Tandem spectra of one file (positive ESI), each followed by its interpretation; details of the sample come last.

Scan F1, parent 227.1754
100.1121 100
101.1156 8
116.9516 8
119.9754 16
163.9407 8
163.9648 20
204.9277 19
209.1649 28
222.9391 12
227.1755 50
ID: C12H23N2O2+; most likely C12H22N2O2 as [M+H]+. No structure assigned. (p = 0.80). RT = 0.6 min.
Fragment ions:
  100.1121: C6H14N+
  209.1649: C12H21N2O+ (loss of H2O)
  227.1755: C12H23N2O2+ precursor

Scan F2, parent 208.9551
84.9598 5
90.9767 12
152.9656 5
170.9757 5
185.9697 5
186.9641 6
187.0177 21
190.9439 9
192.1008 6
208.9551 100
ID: Reads as inorganic or metal-containing ion. (p = 0.80). RT = 0.6 min

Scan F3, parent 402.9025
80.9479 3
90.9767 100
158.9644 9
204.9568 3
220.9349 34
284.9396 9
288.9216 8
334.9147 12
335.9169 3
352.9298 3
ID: Reads as inorganic or metal-containing ion. (p = 0.80). RT = 0.6 min

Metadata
Source given for the study: environmental samples
Mass spectrometer: Q Exactive
Preparation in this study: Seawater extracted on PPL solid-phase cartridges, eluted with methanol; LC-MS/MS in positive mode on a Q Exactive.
Extract: PPL solid-phase extraction
Method: positive mode
Material: seawater dissolved organic matter
Project: Marine DOM Hawaii K-Bay Survey
